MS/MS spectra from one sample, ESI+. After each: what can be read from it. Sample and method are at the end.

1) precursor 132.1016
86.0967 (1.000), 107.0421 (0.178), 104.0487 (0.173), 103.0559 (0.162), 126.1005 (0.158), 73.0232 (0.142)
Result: C6H14NO2+; most likely C6H13NO2 as [M+H]+. No structure assigned. Retention time: 261 s. Collision energy 53.
Ranked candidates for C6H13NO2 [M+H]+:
  Isoleucine, CCC(C)C(N)C(=O)O (0.26)
  Leucine, CC(C)CC(N)C(=O)O (0.06)
  something else (0.68)
Fragment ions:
  m/z 86.0967 C5H12N+ (CH2O2 lost)

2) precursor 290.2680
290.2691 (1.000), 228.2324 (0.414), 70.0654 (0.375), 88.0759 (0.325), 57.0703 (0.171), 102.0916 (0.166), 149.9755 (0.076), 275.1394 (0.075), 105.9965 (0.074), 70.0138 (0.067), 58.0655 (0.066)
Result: Tentatively 2-[decyl-[2-(2-hydroxyethoxy)ethyl]amino]ethanol, CCCCCCCCCCN(CCO)CCOCCO or a related isomer (C16H35NO3, [M+H]+). Retention time: 267 s. Collision energy 53.
Ranked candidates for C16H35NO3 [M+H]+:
  2-[decyl-[2-(2-hydroxyethoxy)ethyl]amino]ethanol, CCCCCCCCCCN(CCO)CCOCCO (0.66)
  something else (0.34)
Fragment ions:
  m/z 57.0703 C4H9+
  m/z 58.0655 C3H8N+
  m/z 70.0654 C4H8N+
  m/z 88.0759 C4H10NO+
  m/z 102.0916 C5H12NO+
  m/z 228.2324 C14H30NO+ (C2H6O2 lost)
  m/z 290.2691 C16H36NO3+ precursor

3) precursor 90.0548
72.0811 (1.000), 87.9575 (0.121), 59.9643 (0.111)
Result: The ion is C3H8NO2+. Much of the strong signal is not assigned to this ion. Retention time: 267 s. Collision energy 53.

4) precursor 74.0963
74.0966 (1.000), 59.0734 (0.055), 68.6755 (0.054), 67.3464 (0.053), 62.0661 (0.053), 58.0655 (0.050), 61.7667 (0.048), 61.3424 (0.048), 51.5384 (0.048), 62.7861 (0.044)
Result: The ion is C4H12N+. Retention time: 267 s. Collision energy 53.

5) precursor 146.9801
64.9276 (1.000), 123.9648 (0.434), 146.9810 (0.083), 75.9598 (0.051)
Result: Reads as inorganic or metal-containing ion. A better scan would help confirm this. Retention time: 267 s. Collision energy 53.

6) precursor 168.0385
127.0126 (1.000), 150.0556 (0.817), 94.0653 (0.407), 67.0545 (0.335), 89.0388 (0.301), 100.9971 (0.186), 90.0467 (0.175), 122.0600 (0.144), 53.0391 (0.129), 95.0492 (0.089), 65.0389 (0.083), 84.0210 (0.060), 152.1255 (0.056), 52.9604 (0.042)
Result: The ion is C9H9ClN+. The selected precursor is its M+2 isotope peak. The spectrum may be mixed. Retention time: 267 s. Collision energy 53.

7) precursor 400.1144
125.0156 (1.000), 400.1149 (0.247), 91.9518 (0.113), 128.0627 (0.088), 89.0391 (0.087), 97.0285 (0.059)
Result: Ranked ion formulas (unconfirmed): C18H23ClNO7+ 0.67; C17H23NO8P+ 0.17. If C18H23ClNO7+: main product ions: 125.0156 C7H6Cl+, 97.0285 C5H5O2+, 89.0391 C7H5+. Retention time: 268 s. Collision energy 53.

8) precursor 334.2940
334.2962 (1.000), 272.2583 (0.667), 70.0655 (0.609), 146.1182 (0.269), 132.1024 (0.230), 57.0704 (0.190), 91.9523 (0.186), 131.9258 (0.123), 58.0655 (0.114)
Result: Tentative composition C18H40NO4+. Retention time: 270 s. Collision energy 53.
Fragment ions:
  m/z 57.0704 C4H9+
  m/z 58.0655 C3H8N+
  m/z 70.0655 C4H8N+
  m/z 132.1024 C6H14NO2+
  m/z 146.1182 C7H16NO2+
  m/z 272.2583 C16H34NO2+ (C2H6O2 lost)
  m/z 334.2962 C18H40NO4+ precursor

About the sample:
Species: Rattus norvegicus
Instrument: Thermo Q Exactive Orbitrap
Preparation in this study: Serum (100 µL) extracted with cold methanol/acetone/acetonitrile (1:1:1), dried, reconstituted in methanol/acetonitrile; ZIC-HILIC LC-HRMS on Q Exactive Orbitrap, data-dependent MS2, Compound Discoverer.
Sample: health: control (group housed); dose: 15 mg/kg/day; time: 3 weeks treatment; treatment: fluoxetine; material: serum
Data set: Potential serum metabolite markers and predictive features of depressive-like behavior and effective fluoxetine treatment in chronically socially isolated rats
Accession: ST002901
